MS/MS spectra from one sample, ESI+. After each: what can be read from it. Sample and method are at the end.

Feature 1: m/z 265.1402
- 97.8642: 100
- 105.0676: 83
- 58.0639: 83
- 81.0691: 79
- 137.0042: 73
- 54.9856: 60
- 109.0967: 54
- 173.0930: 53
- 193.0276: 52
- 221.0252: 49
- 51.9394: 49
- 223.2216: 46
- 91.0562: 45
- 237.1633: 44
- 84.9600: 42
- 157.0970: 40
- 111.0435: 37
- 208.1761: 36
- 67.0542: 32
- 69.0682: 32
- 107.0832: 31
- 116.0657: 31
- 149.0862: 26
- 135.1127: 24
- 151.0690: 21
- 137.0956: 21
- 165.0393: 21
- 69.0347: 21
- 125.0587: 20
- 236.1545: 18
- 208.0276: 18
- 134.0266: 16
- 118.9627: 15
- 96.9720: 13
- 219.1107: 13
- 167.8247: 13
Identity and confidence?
Fragments with one fitting formula: 67.0542 C5H7+, 58.0639 C3H8N+.

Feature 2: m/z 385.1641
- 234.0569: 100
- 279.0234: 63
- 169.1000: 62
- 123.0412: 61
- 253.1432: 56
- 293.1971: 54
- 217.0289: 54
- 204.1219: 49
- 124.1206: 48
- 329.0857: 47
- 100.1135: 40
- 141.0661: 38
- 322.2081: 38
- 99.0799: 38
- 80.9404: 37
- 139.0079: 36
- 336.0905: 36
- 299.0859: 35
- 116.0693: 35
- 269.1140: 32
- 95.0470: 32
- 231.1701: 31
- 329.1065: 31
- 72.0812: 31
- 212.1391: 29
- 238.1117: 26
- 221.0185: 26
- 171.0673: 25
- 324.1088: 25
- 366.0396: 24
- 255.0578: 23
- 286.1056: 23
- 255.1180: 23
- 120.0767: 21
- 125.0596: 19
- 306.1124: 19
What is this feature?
Fragments with one fitting formula: 116.0693 C5H10NO2+, 72.0812 C4H10N+.

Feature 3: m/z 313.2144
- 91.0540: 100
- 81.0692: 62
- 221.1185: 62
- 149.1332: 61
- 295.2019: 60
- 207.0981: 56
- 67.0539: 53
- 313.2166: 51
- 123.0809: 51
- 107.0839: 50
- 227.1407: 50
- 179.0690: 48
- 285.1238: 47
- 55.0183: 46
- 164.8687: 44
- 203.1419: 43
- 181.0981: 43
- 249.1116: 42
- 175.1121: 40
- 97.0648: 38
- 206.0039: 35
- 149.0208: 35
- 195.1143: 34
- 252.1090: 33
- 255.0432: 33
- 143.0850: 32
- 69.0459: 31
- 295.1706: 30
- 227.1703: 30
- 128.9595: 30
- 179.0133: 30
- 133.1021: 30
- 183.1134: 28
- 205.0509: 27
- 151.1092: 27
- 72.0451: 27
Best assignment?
Neutral losses: H2O to 295.2019. Fragments with one fitting formula: 149.1332 C11H17+, 143.0850 C11H11+, 133.1021 C10H13+, 123.0809 C8H11O+, 91.0540 C7H7+, 72.0451 C3H6NO+, 69.0459 C3H5N2+, 67.0539 C5H7+, 55.0183 C3H3O+. Tentative formulas, best first: C16H29N2O4+ 0.11.

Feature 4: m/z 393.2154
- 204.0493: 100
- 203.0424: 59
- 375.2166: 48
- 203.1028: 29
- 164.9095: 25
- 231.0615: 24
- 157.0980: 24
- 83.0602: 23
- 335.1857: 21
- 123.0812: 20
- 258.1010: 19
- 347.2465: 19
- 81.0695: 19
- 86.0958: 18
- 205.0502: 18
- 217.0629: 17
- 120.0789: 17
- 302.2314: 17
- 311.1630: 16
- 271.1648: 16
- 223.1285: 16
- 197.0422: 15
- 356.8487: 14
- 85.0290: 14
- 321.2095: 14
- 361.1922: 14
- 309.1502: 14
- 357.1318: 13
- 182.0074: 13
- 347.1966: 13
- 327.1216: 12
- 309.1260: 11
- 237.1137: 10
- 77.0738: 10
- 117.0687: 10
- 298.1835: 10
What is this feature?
Fragments with one fitting formula: 123.0812 C8H11O+, 86.0958 C5H12N+, 85.0290 C4H5O2+, 83.0602 C4H7N2+, 81.0695 C6H9+.

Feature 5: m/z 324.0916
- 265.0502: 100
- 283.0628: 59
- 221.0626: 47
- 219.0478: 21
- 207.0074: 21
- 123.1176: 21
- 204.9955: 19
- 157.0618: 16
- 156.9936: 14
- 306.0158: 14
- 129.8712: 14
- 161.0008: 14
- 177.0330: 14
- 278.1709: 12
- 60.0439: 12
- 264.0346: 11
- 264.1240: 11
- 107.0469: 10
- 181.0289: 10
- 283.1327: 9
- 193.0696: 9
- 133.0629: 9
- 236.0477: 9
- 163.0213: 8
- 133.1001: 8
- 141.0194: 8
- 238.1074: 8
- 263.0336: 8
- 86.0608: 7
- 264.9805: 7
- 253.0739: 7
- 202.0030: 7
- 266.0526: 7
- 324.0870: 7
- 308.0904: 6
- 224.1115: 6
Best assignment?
Fragments with one fitting formula: 123.1176 C9H15+, 86.0608 C4H8NO+, 60.0439 C2H6NO+.

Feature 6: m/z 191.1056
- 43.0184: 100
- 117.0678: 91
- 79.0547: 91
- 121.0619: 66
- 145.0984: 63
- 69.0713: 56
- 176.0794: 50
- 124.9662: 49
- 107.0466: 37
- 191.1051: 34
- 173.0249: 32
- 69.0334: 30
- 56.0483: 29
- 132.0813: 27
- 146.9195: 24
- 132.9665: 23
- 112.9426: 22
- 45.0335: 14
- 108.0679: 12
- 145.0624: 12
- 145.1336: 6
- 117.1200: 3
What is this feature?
Tentative composition C12H15O2+. Some main peaks are unassigned, so the spectrum may be mixed.

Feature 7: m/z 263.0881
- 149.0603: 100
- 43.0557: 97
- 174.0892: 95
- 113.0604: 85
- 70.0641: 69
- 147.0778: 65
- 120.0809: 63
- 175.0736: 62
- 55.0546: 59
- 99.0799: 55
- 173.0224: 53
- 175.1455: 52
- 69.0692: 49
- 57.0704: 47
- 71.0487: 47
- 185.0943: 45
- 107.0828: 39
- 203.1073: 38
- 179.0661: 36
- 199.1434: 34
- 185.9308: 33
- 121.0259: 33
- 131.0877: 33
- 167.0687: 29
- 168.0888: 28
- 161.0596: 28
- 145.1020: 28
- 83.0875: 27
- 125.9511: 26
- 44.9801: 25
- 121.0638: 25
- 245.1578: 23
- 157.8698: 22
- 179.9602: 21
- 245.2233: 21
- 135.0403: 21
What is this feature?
Fragments with one fitting formula: 113.0604 C6H9O2+, 70.0641 C4H8N+, 69.0692 C5H9+, 57.0704 C4H9+, 55.0546 C4H7+.

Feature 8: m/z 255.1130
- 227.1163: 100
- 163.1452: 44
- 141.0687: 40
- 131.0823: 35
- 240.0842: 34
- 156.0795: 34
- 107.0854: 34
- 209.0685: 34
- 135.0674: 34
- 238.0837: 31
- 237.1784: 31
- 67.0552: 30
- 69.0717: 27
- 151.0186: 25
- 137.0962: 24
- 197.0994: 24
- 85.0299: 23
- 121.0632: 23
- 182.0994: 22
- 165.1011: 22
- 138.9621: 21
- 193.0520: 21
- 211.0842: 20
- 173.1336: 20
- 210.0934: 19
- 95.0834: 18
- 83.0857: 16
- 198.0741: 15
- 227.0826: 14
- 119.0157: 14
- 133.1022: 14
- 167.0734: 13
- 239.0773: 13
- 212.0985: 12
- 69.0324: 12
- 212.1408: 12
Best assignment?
Ion C15H15N2O2+, likely [M+H]+ of C15H14N2O2; structure open.

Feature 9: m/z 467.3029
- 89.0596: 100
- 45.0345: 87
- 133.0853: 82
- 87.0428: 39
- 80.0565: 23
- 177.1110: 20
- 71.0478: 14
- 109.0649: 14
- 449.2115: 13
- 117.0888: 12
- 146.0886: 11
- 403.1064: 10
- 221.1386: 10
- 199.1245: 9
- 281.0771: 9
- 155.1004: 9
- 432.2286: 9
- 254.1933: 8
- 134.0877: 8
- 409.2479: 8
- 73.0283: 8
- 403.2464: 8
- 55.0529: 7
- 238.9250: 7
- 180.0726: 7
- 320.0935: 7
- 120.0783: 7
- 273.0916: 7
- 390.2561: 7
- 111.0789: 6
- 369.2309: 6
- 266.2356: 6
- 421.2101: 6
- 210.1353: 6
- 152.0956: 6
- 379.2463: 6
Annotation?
Fragments with one fitting formula: 89.0596 C4H9O2+, 87.0428 C4H7O2+, 73.0283 C3H5O2+, 55.0529 C4H7+, 45.0345 C2H5O+.

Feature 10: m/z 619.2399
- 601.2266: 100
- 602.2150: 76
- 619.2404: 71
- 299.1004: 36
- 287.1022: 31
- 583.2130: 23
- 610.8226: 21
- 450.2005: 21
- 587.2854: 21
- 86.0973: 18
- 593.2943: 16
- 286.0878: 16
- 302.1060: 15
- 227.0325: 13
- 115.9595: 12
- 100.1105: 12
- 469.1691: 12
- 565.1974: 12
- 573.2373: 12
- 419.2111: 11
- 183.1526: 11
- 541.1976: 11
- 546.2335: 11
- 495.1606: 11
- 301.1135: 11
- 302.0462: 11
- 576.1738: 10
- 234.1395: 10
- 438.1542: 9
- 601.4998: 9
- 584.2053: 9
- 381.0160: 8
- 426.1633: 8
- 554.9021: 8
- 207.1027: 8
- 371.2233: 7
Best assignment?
Tentative composition C32H35N4O9+.
Fragment ions: m/z 86.0973 C5H12N+; m/z 207.1027 C12H15O3+; m/z 227.0325 C13H7O4+; m/z 287.1022 C15H15N2O4+; m/z 301.1135 C11H17N4O6+; m/z 426.1633 C22H24N3O6+; m/z 438.1542 C24H24NO7+; m/z 450.2005 C25H28N3O5+; m/z 469.1691 C23H25N4O7+; m/z 495.1606 C27H27O9+; m/z 541.1976 C31H29N2O7+ (CH6N2O2 lost); m/z 573.2373 C31H33N4O7+ (CH2O2 lost); m/z 584.2053 C32H30N3O8+ (H2O + NH3 lost); m/z 601.2266 C32H33N4O8+ (H2O lost); m/z 602.2150 C32H32N3O9+ (NH3 lost); m/z 619.2404 precursor

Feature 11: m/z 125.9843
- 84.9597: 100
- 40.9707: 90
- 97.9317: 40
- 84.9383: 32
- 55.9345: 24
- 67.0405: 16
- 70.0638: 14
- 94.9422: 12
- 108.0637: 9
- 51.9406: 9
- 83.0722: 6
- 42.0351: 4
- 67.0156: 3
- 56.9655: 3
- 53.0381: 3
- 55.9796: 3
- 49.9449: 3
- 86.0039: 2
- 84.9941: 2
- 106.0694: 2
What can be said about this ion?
Reads as inorganic or metal-containing ion.

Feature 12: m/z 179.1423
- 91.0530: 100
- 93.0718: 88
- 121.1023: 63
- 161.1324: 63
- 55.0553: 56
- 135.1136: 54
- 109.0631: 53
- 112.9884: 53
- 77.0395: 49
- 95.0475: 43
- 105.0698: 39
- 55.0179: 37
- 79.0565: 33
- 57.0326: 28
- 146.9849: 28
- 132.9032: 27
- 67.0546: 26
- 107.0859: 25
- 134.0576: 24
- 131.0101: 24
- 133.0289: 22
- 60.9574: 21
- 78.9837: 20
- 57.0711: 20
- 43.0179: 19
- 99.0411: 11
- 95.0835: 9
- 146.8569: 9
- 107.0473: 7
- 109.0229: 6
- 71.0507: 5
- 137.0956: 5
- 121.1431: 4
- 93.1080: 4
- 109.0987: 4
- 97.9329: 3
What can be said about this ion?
Ion formula C12H19O+; adduct and structure open.

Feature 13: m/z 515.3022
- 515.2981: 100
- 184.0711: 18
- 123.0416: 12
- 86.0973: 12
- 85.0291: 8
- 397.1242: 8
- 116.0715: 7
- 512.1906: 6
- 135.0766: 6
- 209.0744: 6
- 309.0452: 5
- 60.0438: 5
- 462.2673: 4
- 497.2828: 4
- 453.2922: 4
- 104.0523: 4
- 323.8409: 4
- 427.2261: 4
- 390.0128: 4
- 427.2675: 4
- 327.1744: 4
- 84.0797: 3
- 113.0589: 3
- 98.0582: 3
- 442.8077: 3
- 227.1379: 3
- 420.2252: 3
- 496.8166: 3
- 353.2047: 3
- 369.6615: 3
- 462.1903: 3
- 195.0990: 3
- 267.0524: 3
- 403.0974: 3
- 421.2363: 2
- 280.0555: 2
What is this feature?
Fragments with one fitting formula: 116.0715 C5H10NO2+, 86.0973 C5H12N+, 85.0291 C4H5O2+, 84.0797 C5H10N+, 60.0438 C2H6NO+.

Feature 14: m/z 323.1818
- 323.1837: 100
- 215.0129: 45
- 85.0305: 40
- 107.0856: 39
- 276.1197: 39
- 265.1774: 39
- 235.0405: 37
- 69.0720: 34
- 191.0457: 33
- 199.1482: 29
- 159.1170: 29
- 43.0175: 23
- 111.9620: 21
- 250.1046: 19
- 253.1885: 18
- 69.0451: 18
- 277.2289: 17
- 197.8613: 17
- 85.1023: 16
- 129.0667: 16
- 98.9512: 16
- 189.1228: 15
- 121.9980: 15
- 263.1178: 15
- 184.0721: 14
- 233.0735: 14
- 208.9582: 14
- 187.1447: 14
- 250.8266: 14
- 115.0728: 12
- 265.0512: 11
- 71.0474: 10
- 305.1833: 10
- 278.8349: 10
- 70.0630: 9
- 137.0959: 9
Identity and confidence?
Fragments with one fitting formula: 159.1170 C12H15+, 107.0856 C8H11+, 69.0451 C3H5N2+, 43.0175 C2H3O+.

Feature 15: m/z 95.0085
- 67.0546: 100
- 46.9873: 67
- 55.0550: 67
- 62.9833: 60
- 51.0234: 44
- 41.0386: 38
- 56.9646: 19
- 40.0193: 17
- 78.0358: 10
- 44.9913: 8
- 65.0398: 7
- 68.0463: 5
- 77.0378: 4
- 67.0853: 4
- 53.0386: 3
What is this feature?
Neutral losses: CH4O to 62.9833.

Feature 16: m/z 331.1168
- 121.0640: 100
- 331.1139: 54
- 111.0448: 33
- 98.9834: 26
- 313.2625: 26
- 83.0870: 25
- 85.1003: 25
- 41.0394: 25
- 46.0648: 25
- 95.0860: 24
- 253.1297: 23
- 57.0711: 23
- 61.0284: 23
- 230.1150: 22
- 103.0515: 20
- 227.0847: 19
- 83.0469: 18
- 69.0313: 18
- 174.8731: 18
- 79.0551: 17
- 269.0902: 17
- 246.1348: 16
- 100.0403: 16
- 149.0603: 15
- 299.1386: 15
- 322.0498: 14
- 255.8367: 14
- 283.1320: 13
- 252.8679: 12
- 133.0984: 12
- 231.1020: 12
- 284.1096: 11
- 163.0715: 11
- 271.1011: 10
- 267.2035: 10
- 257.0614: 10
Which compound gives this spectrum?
Fragments with one fitting formula: 111.0448 C6H7O2+, 100.0403 C4H6NO2+, 95.0860 C7H11+, 85.1003 C6H13+, 79.0551 C6H7+, 61.0284 C2H5O2+, 46.0648 C2H8N+, 41.0394 C3H5+.

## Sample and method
Species: Homo sapiens
Instrument: 6545 Q-TOF LC/MS
Data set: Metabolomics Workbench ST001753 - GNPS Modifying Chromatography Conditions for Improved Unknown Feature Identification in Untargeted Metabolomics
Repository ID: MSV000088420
